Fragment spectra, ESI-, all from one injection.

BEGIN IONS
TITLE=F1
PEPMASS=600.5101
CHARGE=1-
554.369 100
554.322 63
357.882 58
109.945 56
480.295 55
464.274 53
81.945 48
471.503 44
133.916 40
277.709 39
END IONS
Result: Ion formula probably C36H71ClNO3-. Another ion of the same compound would help confirm this. Much of the strong signal is not assigned to this ion. Observed at 8.8 min. Collision energy 35.

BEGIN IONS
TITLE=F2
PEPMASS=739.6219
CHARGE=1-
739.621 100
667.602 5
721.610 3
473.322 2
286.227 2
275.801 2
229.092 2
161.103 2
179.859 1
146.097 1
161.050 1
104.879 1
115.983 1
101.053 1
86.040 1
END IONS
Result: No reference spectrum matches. No formula scored well. Neutral losses: H2O to 721.610. Observed at 8.6 min. Collision energy 35.

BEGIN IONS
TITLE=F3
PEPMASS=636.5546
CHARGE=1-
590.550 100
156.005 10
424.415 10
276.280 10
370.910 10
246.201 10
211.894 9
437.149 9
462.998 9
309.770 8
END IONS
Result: Fragments: 590.550 C38H72NO3-, 424.415 C27H54NO2-. Ion formula probably C39H74NO5-. Observed at 8.6 min. Collision energy 35.

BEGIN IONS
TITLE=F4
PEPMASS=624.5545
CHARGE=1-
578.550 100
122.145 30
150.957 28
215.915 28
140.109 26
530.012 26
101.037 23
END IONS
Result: Peaks explained: 578.550 C37H72NO3-, 140.109 C8H14NO-. Ion formula probably C38H74NO5-. Much of the strong signal is not assigned to this ion. Observed at 8.8 min. Collision energy 35.

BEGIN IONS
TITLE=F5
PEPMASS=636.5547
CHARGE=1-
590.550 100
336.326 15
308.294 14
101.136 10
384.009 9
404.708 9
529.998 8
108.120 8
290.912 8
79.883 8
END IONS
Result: Composition C39H74NO5-; not identified further. Class: Fatty Acyls. A better scan would help confirm this. Observed at 8.7 min. Collision energy 35.

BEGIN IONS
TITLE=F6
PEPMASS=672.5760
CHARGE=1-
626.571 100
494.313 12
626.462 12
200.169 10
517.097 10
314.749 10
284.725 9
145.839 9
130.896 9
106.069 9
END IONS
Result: Ion formula probably C39H78NO7-. Observed at 8.7 min. Collision energy 35.

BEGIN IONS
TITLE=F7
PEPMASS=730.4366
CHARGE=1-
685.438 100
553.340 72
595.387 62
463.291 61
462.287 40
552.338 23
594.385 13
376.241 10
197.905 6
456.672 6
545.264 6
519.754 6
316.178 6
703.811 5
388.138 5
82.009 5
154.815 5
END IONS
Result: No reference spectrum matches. Tentative formulas, best first: C37H64NO13- (score 0.48, explains 78%). Observed at 8.8 min. Collision energy 35.

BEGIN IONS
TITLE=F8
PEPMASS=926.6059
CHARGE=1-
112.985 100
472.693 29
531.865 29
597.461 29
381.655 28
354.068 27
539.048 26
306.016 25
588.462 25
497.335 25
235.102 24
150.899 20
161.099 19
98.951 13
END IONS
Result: Composition C48H90NNaO12P-; not identified further. Another ion of the same compound would help confirm this. Observed at 8.6 min. Collision energy 35.

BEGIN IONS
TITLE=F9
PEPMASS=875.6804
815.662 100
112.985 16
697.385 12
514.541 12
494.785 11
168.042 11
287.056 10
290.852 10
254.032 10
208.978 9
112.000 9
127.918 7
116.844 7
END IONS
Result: Fragments: 815.662 C46H92N2O7P-, 168.042 C4H11NO4P-. Tentatively the lipid SM 42:1;O3 (C47H95N2O7P, [M+HCOO]-). Observed at 8.6 min. Collision energy 35.

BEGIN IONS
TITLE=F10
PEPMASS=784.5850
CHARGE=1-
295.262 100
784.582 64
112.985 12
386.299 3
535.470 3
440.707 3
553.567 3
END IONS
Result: Ion formula probably C44H83NO8P-. Observed at 8.7 min. Collision energy 35.

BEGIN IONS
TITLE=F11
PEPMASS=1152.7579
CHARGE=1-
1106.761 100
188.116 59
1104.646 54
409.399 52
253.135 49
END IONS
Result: Composition C59H110NO20-; not identified further. A better scan would help confirm this. Much of the strong signal is not assigned to this ion. Observed at 8.7 min. Collision energy 35.

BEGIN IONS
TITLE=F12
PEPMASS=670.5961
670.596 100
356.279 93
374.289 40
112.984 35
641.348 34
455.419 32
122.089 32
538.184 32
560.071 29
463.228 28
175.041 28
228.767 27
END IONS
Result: Ion formula probably C40H80NO6-. A better scan would help confirm this. Observed at 8.7 min. Collision energy 35.

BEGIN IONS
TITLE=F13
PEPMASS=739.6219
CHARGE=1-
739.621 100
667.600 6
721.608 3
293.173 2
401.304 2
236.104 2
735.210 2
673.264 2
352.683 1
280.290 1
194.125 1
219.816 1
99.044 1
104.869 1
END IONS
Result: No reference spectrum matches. Tentative formulas, best first: C43H83N2O7- (score 0.20, explains 67%). Neutral losses: H2O to 721.608. Observed at 8.7 min. Collision energy 35.

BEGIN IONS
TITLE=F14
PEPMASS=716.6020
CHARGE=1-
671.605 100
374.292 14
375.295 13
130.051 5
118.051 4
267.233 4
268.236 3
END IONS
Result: Ion formula probably C41H82NO8-. Another ion of the same compound would help confirm this. Observed at 8.8 min. Collision energy 35.

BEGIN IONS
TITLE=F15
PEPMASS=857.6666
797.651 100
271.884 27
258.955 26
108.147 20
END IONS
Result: Tentatively the lipid SM 41:2;O2 (C46H91N2O6P, [M+CH3COO]-). A better scan would help confirm this. Observed at 8.6 min. Collision energy 35.

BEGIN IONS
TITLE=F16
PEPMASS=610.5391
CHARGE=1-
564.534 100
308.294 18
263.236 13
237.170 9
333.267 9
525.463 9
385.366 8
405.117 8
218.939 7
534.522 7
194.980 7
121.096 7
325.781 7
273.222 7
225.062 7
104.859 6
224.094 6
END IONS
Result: Ion formula probably C37H72NO5-. Observed at 8.7 min. Collision energy 35.

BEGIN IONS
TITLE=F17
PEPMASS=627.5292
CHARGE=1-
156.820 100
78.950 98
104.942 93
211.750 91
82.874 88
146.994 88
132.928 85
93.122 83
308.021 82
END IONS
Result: Likely inorganic or metal-containing ion. Observed at 8.6 min. Collision energy 35.

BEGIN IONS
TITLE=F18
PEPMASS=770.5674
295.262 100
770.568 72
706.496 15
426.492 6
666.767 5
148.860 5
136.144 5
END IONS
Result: Tentatively the lipid PE 38:2 (C43H82NO8P, [M-H]-). Observed at 8.8 min. Collision energy 35.

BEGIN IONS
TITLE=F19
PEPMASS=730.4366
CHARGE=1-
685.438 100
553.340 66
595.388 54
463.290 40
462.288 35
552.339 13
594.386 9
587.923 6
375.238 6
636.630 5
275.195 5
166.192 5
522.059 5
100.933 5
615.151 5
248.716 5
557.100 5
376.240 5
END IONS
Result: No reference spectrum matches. Tentative formulas, best first: C37H64NO13- (score 0.37, explains 69%). Observed at 8.6 min. Collision energy 35.

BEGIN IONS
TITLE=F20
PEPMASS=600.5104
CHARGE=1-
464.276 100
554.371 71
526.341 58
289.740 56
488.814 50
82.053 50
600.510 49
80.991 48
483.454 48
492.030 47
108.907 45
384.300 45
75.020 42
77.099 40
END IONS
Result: Ion formula probably C36H71ClNO3-. Another ion of the same compound would help confirm this. Much of the strong signal is not assigned to this ion. Observed at 8.7 min. Collision energy 35.

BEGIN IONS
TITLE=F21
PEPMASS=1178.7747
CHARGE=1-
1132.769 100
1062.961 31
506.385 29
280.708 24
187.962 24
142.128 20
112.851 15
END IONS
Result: Ion formula probably C58H104N11O14-. Observed at 8.6 min. Collision energy 35.

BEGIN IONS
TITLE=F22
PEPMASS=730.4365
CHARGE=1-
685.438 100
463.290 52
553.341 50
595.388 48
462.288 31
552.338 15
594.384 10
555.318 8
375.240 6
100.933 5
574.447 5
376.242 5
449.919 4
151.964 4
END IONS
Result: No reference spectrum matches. Tentative formulas, best first: C37H64NO13- (score 0.21, explains 89%). Observed at 8.8 min. Collision energy 35.

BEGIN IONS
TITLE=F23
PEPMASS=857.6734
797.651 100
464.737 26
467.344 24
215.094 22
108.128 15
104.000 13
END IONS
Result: Fragments: 797.651 C46H90N2O6P-, 104.000 C2H2NO4-. Tentatively the lipid SM 41:2;O2 (C46H91N2O6P, [M+CH3COO]-). Observed at 8.7 min. Collision energy 35.

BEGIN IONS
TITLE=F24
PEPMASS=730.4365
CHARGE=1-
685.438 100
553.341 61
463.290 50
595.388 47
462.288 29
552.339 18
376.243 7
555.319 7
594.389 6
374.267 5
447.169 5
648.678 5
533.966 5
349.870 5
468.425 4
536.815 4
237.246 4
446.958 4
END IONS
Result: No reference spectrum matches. Tentative formulas, best first: C37H64NO13- (score 0.20, explains 79%). Observed at 8.7 min. Collision energy 35.

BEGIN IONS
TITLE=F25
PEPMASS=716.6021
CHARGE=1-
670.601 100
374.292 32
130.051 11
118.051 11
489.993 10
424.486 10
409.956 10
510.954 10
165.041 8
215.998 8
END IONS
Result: Ion formula probably C41H82NO8-. Observed at 8.8 min. Collision energy 35.

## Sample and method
Species: Homo sapiens
Instrument: Obitrap ID-X Tribrid
Material: tibial bone
Method: HILIC, negative ESI, metabolomics
Decomposition stage: Skeletonised
Time: 219 days post-mortem
Clinical group: deceased body donor
Dataset: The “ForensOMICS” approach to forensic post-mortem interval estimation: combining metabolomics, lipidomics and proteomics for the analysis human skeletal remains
